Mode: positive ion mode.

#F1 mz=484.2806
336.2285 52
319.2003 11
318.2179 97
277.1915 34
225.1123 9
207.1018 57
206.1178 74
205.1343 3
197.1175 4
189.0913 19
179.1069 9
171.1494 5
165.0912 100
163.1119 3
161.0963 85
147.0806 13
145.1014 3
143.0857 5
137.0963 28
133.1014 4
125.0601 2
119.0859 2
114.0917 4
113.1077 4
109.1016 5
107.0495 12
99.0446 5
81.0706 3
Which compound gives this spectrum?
Peaks explained: 318.2179 C18H28N3O2+, 165.0912 C10H13O2+, 161.0963 C11H13O+. [M+H]+ of C27H37N3O5; best candidate, uncertain: CC(=O)NCCCCN(CCCNC(=O)CCc1ccc(O)cc1)C(=O)CCc1ccc(O)cc1. Confidence 0.60. It comes off at 10.9 min.
Structure candidates for C27H37N3O5 [M+H]+, most likely first: CC(=O)NCCCCN(CCCNC(=O)CCc1ccc(O)cc1)C(=O)CCc1ccc(O)cc1 60%; something else 40%

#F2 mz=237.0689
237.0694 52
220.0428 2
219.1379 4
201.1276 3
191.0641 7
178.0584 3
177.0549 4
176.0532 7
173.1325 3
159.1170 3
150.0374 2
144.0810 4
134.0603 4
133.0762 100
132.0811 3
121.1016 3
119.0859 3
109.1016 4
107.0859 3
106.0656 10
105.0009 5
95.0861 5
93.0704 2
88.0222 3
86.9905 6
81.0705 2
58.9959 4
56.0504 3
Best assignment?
Peaks explained: 191.0641 C10H11N2S+, 133.0762 C8H9N2+, 106.0656 C7H8N+. C11H13N2O2S+; most likely C11H12N2O2S as [M+H]+. No structure assigned. Class: Carboxylic acids and derivatives. Confidence 0.81. It comes off at 10.9 min.
Structure candidates for C11H12N2O2S [M+H]+, most likely first: CNc1ccccc1C1=NC(C(=O)O)CS1 (in silico) 14%; something else 86%

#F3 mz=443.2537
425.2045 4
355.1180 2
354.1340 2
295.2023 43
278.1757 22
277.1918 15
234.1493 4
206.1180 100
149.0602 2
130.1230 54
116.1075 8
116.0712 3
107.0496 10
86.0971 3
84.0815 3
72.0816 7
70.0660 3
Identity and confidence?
Main product ions: 295.2023 C16H27N2O3+, 278.1757 C16H24NO3+, 206.1180 C12H16NO2+, 130.1230 C7H16NO+. C25H35N2O5+; most likely C25H34N2O5 as [M+H]+. No structure assigned. Confidence 0.81. It comes off at 11.0 min.
Structure candidates for C25H34N2O5 [M+H]+, most likely first: O=C(CCc1ccc(O)cc1)NCCCN(CCCCO)C(=O)CCc1ccc(O)cc1 (in silico) 18%; something else 82%

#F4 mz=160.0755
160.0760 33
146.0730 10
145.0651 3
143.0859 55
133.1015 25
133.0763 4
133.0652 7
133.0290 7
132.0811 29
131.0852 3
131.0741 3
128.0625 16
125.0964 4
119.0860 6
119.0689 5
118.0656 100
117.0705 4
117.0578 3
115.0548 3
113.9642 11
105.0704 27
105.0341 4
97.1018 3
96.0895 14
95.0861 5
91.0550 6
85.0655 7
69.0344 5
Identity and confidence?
Likely Indole-3-acetaldehyde, O=CCc1c[nH]c2ccccc12 (C10H9NO, [M+H]+). Class: Indoles and derivatives. Confidence 0.71. It comes off at 11.0 min.
Structure candidates for C10H9NO [M+H]+, most likely first: Indole-3-acetaldehyde, O=CCc1c[nH]c2ccccc12 71%; something else 29%

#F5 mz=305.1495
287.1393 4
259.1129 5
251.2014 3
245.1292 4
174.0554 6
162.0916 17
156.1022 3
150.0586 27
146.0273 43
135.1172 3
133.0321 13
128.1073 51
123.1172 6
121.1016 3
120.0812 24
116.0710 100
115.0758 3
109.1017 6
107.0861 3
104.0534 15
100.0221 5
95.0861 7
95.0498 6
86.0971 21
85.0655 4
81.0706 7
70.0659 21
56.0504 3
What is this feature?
Best ion formula, uncertain: C16H21N2O4+. A better scan would help confirm this. Confidence 0.73. It comes off at 11.0 min.
Structure candidates for C16H20N2O4 [M+H]+, most likely first: CC(=O)NC(Cc1ccccc1)C(=O)N1CCCC1C(=O)O 46%; something else 54%

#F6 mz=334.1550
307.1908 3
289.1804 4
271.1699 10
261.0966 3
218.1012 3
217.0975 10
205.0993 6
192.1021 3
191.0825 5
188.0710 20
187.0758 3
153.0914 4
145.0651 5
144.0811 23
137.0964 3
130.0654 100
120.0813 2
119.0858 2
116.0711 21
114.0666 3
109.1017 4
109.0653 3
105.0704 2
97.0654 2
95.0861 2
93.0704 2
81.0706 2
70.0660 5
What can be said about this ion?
Fragment formulas: 188.0710 C11H10NO2+, 144.0811 C10H10N+, 130.0654 C9H8N+, 116.0711 C5H10NO2+. [M+H]+ of C20H19N3O2; best candidate, uncertain: O=C(O)C(Cc1c[nH]c2ccccc12)NCc1c[nH]c2ccccc12. Class: Indoles and derivatives. Confidence 0.62. It comes off at 11.0 min.
Structure candidates for C20H19N3O2 [M+H]+, most likely first: O=C(O)C(Cc1c[nH]c2ccccc12)NCc1c[nH]c2ccccc12 62%; something else 38%

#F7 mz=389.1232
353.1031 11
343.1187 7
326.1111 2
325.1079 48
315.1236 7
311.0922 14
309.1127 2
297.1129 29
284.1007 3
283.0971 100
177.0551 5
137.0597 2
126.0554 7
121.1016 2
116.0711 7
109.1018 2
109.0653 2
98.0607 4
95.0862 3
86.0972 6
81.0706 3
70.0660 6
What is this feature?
Fragments: 325.1079 C19H17O5+, 297.1129 C18H17O4+, 283.0971 C17H15O4+. C20H21O8+; most likely C20H20O8 as [M+H]+. No structure assigned. Confidence 0.87. It comes off at 11.0 min.

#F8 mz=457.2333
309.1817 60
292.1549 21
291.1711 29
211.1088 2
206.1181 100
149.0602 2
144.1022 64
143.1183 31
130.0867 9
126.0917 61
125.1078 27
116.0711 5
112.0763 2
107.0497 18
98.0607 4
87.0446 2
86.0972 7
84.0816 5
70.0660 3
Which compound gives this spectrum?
Fragments: 309.1817 C16H25N2O4+, 206.1181 C12H16NO2+, 144.1022 C7H14NO2+, 126.0917 C7H12NO+. Best ion formula, uncertain: C25H33N2O6+. Confidence 0.50. It comes off at 11.0 min.
Structure candidates for C25H32N2O6 [M+H]+, most likely first: O=C(O)CCCN(CCCNC(=O)CCc1ccc(O)cc1)C(=O)CCc1ccc(O)cc1 (in silico) 12%; something else 88%

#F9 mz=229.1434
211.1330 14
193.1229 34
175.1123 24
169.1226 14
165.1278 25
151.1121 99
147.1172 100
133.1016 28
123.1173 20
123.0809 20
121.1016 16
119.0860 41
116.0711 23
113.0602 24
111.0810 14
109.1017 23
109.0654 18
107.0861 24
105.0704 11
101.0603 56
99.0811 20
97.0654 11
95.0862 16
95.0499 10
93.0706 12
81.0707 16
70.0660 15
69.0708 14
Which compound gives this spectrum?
Losses from the precursor: 2 H2O to 193.1229, 3 H2O to 175.1123, C2H4O2 to 169.1226, CH2O2 + H2O to 165.1278. Small ions: 113.0602 C6H9O2+, 107.0861 C8H11+, 101.0603 C5H9O2+. It comes off at 11.0 min.

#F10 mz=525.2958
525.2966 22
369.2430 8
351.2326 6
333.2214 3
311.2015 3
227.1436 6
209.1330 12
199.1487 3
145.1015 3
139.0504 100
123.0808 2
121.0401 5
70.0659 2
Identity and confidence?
Formula candidates: C30H41N2O6+ (100% of fragment height). Small ions: 139.0504 C6H7N2O2+. It comes off at 11.0 min.

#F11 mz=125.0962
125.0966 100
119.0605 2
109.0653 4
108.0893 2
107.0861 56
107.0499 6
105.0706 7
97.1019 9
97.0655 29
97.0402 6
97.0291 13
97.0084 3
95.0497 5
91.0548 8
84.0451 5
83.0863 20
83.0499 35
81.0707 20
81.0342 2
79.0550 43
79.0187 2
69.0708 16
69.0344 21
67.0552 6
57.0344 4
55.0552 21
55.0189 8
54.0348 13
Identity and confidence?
Main product ions: 107.0861 C8H11+, 97.0655 C6H9O+, 83.0499 C5H7O+, 79.0550 C6H7+, 69.0344 C4H5O+, 55.0552 C4H7+. C8H13O+; most likely C8H12O as [M+H]+. No structure assigned. Confidence 0.78. It comes off at 11.0 min.

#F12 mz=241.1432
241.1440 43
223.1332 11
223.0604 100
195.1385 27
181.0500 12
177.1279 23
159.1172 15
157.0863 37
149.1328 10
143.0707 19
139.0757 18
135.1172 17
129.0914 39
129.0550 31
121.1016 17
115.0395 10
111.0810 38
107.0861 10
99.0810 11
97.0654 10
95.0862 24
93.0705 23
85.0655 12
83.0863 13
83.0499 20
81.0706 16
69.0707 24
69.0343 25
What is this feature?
Fragment formulas: 157.0863 C8H13O3+, 129.0914 C7H13O2+, 111.0810 C7H11O+. C13H21O4+; most likely C13H20O4 as [M+H]+. No structure assigned. Confidence 0.87. It comes off at 11.1 min.

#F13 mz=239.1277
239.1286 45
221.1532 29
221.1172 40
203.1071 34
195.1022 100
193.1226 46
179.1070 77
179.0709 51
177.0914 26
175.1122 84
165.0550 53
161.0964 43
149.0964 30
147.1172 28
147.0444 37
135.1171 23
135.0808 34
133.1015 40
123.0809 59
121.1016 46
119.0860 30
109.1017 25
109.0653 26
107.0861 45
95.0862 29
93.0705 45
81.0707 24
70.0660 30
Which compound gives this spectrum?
Losses from the precursor: CH2O2 to 193.1226, C2H4O2 to 179.1070, CH2O2 + H2O to 175.1122, C5H8O4 to 107.0861. Small ions: 121.1016 C9H13+, 107.0861 C8H11+, 93.0705 C7H9+. It comes off at 11.1 min.

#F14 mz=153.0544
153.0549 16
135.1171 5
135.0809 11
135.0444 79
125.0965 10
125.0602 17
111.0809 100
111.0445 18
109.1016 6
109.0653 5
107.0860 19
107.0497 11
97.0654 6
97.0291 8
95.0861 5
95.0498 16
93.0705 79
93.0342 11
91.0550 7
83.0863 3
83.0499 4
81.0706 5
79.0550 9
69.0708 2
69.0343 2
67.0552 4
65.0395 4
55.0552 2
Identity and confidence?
Fragments: 135.0444 C8H7O2+, 125.0602 C7H9O2+, 111.0445 C6H7O2+, 95.0498 C6H7O+. Composition C8H9O3+; not identified further. Confidence 1.00. It comes off at 11.1 min.

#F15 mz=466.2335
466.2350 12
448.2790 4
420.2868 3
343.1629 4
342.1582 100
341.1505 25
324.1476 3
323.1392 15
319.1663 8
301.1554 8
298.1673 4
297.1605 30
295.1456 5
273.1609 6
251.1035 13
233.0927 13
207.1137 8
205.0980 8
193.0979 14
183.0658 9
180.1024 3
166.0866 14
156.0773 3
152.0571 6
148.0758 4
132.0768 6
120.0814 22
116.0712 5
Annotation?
Formula candidates: C26H32N3O5+ (94% of fragment height). Top candidate: [M+H]+ of C26H31N3O5. Under C26H32N3O5+: main product ions: 341.1505 C19H21N2O4+, 323.1392 C19H19N2O3+, 297.1605 C18H21N2O2+, 120.0814 C8H10N+. It comes off at 11.1 min.

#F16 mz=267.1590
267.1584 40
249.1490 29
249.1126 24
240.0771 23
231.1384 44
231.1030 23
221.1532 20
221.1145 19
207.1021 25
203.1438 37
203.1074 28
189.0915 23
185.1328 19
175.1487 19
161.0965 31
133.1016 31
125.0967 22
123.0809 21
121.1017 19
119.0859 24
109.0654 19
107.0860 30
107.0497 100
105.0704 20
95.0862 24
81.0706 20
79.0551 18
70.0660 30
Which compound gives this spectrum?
Losses from the precursor: H2O to 249.1490, 2 H2O to 231.1384, CH2O2 to 221.1532, CH2O2 + H2O to 203.1438. Small ions: 133.1016 C10H13+, 107.0497 C7H7O+, 70.0660 C4H8N+. Often a marker: 70.0660 (proline immonium); isomers are possible. It comes off at 11.1 min.

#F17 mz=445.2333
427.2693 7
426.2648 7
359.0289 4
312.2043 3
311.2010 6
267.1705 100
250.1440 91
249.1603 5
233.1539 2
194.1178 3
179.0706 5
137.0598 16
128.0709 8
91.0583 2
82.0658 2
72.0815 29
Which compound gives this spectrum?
Main product ions: 267.1705 C14H23N2O3+, 250.1440 C14H20NO3+, 137.0598 C8H9O2+, 72.0815 C4H10N+. [M+H]+ of C24H32N2O6; best candidate, uncertain: JBIR-94, COc1cc(CCC(=O)NCCCCNC(=O)CCc2ccc(O)c(OC)c2)ccc1O. Class: Phenols. Confidence 0.68. It comes off at 11.2 min.
Structure candidates for C24H32N2O6 [M+H]+, most likely first: JBIR-94, COc1cc(CCC(=O)NCCCCNC(=O)CCc2ccc(O)c(OC)c2)ccc1O 68%; something else 32%

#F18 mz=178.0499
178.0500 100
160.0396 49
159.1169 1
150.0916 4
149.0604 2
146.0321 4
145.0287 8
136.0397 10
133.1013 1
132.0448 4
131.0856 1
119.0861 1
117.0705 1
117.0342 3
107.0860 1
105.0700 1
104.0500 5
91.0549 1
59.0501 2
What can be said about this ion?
C9H8NO3+; most likely C9H7NO3 as [M+H]+. No structure assigned. Confidence 0.86. It comes off at 11.2 min.

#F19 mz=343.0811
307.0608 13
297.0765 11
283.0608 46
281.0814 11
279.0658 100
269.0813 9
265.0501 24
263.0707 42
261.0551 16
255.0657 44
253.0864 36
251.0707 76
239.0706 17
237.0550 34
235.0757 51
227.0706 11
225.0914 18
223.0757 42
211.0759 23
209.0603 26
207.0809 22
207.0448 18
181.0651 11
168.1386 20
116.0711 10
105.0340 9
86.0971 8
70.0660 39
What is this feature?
Formula candidates: C13H16ClN4O5+ (100% of fragment height). Losses from the precursor: 2 H2O to 307.0608, CH2O2 to 297.0765, C2H4O2 to 283.0608, CH2O2 + H2O to 279.0658. Small ions: 116.0711 C5H10NO2+, 86.0971 C5H12N+, 70.0660 C4H8N+. Often a marker: 70.0660 (proline immonium); isomers are possible. It comes off at 11.2 min.

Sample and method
Organism: Mus musculus
Instrument: Q-Exactive
Study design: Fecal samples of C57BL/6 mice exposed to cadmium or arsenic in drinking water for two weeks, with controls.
Sample: method: nanoLC Q-Exactive positive DDA; strain: C57BL/6; medium: drinking water; material: feces; time: 2 weeks exposure
Title: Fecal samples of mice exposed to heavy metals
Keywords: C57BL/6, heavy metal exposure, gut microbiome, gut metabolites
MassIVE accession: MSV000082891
